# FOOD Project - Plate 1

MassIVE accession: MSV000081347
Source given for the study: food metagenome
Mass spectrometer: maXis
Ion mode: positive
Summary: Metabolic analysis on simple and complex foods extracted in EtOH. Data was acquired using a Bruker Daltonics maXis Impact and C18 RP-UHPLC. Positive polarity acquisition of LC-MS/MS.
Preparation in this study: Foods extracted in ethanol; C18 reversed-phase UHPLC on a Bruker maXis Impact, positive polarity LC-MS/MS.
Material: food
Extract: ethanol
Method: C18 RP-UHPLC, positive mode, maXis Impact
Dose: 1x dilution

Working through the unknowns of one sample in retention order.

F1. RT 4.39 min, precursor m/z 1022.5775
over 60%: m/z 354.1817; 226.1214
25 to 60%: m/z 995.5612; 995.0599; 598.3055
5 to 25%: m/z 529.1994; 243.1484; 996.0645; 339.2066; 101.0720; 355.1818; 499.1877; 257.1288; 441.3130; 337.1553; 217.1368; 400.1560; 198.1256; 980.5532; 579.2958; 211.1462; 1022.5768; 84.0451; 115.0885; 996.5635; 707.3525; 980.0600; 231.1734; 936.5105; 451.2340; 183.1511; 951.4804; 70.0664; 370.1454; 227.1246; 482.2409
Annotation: Neutral losses: HCN to 995.5612. By mass alone: 101.0720 C4H9N2O+, 84.0451 C4H6NO+, 70.0664 C4H8N+. No confident formula. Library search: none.

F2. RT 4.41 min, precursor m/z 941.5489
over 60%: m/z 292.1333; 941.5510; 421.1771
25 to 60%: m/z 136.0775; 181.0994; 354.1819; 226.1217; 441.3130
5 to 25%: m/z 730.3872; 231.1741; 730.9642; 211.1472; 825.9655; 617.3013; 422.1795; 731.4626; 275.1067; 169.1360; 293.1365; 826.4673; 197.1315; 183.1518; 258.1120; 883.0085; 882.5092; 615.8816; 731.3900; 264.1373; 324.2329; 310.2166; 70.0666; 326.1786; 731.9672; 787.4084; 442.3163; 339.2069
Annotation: By mass alone: 70.0666 C4H8N+. No confident formula. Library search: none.

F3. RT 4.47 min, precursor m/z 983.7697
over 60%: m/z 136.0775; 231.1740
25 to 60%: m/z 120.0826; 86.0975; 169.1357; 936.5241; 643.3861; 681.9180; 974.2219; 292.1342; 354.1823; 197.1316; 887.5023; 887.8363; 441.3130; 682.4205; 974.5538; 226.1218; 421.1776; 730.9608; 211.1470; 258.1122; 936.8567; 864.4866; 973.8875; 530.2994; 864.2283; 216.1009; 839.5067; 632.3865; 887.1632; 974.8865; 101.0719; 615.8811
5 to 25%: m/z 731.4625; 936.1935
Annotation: By mass alone: 101.0719 C4H9N2O+, 86.0975 C5H12N+. No confident formula. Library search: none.

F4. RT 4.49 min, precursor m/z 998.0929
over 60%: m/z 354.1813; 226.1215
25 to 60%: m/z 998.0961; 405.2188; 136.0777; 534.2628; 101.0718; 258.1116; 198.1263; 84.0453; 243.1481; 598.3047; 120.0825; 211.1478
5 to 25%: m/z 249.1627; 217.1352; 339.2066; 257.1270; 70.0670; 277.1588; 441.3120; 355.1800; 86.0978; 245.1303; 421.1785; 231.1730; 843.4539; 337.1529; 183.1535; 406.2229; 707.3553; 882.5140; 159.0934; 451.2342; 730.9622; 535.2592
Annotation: By mass alone: 101.0718 C4H9N2O+, 86.0978 C5H12N+, 84.0453 C4H6NO+. No confident formula. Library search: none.

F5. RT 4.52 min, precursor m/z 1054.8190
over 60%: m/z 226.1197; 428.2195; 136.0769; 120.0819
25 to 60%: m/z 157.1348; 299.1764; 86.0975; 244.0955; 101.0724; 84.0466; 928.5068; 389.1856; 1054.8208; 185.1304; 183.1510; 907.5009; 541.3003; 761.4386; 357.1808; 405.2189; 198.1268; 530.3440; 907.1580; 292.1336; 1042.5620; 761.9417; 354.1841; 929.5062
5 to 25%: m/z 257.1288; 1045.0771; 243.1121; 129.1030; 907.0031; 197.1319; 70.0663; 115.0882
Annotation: By mass alone: 157.1348 C8H17N2O+, 136.0769 C8H10NO+, 120.0819 C8H10N+. No confident formula. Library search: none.

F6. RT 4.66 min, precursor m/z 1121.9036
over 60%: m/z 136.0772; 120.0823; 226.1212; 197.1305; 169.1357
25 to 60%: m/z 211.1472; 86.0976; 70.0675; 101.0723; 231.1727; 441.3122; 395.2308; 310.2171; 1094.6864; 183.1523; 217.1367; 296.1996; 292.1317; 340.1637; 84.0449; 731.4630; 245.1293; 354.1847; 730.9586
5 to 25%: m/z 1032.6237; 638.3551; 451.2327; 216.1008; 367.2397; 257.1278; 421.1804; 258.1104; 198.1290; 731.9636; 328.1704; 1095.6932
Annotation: By mass alone: 101.0723 C4H9N2O+, 86.0976 C5H12N+, 84.0449 C4H6NO+. No confident formula. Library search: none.

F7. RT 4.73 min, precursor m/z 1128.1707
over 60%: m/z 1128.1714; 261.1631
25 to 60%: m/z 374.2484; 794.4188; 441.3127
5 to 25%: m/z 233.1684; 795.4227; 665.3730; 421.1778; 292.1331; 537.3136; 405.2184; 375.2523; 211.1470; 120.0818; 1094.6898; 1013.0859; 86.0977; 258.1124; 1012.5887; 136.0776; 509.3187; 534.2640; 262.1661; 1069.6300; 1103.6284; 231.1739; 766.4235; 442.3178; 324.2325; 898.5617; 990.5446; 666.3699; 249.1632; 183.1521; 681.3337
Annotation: By mass alone: 120.0818 C8H10N+, 86.0977 C5H12N+. No confident formula. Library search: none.

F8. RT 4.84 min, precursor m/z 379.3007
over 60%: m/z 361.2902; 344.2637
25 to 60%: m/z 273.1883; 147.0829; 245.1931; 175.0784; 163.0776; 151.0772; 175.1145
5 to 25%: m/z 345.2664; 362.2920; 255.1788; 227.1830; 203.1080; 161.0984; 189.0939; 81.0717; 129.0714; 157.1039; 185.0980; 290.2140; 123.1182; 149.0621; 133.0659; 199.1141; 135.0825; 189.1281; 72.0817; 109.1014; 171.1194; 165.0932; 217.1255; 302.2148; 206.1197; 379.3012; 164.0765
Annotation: Neutral losses: H2O to 361.2902, H2O + NH3 to 344.2637. Best ion formula, uncertain: C22H39N2O3+. Much of the strong signal is not assigned to this ion.

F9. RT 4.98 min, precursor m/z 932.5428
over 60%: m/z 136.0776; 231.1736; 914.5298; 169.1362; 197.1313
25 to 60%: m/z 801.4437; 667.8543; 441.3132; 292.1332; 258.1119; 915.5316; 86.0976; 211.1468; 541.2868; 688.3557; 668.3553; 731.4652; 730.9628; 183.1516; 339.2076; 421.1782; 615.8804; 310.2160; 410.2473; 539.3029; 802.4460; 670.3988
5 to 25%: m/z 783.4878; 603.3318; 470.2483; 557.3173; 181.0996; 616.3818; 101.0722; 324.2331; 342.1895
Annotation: Neutral losses: H2O to 914.5298. By mass alone: 101.0722 C4H9N2O+, 86.0976 C5H12N+. No confident formula. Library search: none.

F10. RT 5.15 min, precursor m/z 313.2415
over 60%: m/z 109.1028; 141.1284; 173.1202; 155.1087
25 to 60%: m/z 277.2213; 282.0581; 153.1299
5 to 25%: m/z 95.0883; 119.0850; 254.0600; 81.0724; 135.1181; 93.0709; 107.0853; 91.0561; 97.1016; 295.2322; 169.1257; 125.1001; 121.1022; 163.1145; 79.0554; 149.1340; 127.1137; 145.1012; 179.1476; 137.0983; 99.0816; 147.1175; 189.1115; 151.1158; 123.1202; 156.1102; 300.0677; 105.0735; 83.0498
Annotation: Neutral losses: H2O to 295.2322, 2 H2O to 277.2213. By mass alone: 135.1181 C10H15+, 109.1028 C8H13+, 93.0709 C7H9+. No confident formula. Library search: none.

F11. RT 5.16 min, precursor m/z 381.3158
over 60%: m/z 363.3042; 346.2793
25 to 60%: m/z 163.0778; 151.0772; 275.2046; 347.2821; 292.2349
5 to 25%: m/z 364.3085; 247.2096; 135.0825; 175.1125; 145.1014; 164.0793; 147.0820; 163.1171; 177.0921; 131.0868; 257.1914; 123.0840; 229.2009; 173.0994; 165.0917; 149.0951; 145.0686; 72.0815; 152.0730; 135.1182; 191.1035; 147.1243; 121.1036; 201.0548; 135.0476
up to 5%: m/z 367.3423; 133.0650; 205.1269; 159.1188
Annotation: Neutral losses: H2O to 363.3042. Best ion formula, uncertain: C27H41O+. This spectrum alone may not be enough to confirm it. Much of the strong signal is not assigned to this ion.

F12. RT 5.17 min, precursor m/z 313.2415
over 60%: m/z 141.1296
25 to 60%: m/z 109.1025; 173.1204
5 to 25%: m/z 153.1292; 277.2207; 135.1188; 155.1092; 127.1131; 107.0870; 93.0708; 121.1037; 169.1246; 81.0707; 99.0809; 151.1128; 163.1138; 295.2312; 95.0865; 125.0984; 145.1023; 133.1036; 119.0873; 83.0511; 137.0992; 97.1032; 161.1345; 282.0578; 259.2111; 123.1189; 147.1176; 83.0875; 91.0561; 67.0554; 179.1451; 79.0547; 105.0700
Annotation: Neutral losses: H2O to 295.2312, 2 H2O to 277.2207. By mass alone: 127.1131 C8H15O+, 109.1025 C8H13+, 107.0870 C8H11+. No confident formula. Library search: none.

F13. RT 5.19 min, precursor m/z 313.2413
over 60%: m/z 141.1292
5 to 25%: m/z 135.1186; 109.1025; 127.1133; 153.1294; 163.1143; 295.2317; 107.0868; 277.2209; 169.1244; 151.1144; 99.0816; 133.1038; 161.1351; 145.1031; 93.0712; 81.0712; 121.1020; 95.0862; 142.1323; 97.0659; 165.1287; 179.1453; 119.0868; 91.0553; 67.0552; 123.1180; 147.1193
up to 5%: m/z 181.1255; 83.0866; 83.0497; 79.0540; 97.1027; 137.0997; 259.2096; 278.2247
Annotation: Neutral losses: H2O to 295.2317, 2 H2O to 277.2209. By mass alone: 127.1133 C8H15O+, 109.1025 C8H13+, 107.0868 C8H11+. No confident formula. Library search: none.

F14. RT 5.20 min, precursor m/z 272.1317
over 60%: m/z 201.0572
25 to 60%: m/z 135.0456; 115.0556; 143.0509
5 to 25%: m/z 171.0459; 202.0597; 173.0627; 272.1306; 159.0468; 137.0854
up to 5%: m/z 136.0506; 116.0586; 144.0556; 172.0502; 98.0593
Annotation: Candidate ion formulas, none certain: C13H22NO3S+, score 0.29. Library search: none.

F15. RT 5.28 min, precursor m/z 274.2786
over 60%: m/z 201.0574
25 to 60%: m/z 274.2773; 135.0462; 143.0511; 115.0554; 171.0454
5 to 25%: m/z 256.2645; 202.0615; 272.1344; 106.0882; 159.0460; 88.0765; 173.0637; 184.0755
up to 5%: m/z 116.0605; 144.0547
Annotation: No confident formula. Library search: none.

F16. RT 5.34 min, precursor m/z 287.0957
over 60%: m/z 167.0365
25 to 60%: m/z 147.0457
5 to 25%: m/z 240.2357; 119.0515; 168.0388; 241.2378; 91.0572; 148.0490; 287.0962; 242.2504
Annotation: Candidate ion formulas, none certain: C13H19O5S+, score 0.16. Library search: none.
